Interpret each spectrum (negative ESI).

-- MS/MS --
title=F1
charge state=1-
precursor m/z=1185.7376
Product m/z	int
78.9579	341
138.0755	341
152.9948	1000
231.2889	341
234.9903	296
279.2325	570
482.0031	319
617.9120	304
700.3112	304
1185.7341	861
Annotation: Tentative composition C63H111O16P2-. A better scan would help confirm this. RT = 19.0 min CE 25.

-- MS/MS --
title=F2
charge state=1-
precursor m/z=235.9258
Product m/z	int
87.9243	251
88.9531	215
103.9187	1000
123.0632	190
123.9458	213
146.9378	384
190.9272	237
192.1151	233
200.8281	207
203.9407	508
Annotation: Likely inorganic or metal-containing ion. (p = 0.80) The spectrum may be mixed. RT = 19.0 min CE 25.

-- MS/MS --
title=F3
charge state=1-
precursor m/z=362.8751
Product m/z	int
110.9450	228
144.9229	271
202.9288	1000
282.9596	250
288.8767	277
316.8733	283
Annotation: Likely inorganic or metal-containing ion. (p = 0.65). RT = 19.1 min CE 25.

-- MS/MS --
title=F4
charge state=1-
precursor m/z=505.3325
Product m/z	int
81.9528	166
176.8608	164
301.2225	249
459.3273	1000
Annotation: Tentative composition C33H45O4-. (p = 0.83). RT = 19.1 min CE 25.
Fragment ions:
459.3273: C32H43O2- (loss of CH2O2)

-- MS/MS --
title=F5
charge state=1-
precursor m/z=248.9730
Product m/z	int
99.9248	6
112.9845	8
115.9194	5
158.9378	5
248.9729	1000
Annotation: Likely inorganic or metal-containing ion. (p = 0.80). RT = 19.1 min CE 25.

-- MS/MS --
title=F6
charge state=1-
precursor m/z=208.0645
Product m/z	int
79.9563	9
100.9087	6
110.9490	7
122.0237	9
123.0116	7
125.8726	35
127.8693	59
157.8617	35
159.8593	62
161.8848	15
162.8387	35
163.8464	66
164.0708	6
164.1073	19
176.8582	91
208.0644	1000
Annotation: Likely inorganic or metal-containing ion. (p = 0.80). RT = 19.1 min CE 25.

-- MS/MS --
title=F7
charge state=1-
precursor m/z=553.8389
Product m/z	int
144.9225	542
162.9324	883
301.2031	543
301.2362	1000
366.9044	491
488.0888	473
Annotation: Likely inorganic or metal-containing ion. A better scan would help confirm this. (p = 0.78). RT = 19.1 min CE 25.

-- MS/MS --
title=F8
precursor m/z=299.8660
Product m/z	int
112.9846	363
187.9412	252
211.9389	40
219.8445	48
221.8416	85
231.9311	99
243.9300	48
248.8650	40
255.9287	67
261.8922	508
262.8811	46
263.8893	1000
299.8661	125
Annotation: Likely inorganic or metal-containing ion. (p = 0.80). RT = 19.1 min CE 25.

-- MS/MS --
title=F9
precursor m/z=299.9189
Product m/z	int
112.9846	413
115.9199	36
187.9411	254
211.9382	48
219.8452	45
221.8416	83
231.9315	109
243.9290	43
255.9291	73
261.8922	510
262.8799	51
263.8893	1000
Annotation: Likely inorganic or metal-containing ion. (p = 0.80) The spectrum may be mixed. RT = 19.1 min CE 25.

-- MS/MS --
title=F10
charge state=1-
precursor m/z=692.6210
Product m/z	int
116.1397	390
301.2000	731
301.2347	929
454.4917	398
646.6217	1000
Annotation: Tentative composition C43H82NO5-. RT = 19.1 min CE 25.

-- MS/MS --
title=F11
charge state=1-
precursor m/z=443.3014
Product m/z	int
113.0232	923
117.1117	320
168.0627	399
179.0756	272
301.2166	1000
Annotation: Tentative composition C24H43O7-. A better scan would help confirm this. Much of the strong signal is not assigned to this ion. RT = 19.1 min CE 25.

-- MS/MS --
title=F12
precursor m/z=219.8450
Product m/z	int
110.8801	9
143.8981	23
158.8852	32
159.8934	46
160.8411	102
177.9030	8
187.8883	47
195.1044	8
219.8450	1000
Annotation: Likely inorganic or metal-containing ion. (p = 0.80). RT = 19.1 min CE 25.

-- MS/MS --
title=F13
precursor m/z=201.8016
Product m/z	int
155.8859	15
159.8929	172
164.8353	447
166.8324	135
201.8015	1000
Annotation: Likely inorganic or metal-containing ion. (p = 0.80). RT = 19.1 min CE 25.

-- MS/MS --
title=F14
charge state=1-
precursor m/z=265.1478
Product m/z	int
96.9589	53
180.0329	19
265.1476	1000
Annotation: Tentative composition C12H25O4S-. A better scan would help confirm this. RT = 19.1 min CE 25.

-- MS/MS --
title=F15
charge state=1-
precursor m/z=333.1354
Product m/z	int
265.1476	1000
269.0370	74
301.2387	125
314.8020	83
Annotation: [M-H+HCOONa]- of C12H26O4S; probably Dodecyl sulfate, CCCCCCCCCCCCOS(=O)(=O)O or a near isomer. This ion alone may not settle the call. (p = 0.76). RT = 19.1 min CE 25.
Fragment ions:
265.1476: C12H25O4S- (loss of CHNaO2)

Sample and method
Source: Mus musculus
Instrument: Thermo Q Exactive Plus Orbitrap
Preparation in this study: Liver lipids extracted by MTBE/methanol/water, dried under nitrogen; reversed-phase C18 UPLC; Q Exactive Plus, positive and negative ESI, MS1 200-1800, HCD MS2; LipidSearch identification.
This injection: genotype: wild type; method: negative mode, reversed phase C18; material: liver; treatment: 24 h fasting, no NAC; chromatography: Reversed phase; ACQUITY UPLC CSH C18 (100 x 2.1mm,1.7um)
Dataset: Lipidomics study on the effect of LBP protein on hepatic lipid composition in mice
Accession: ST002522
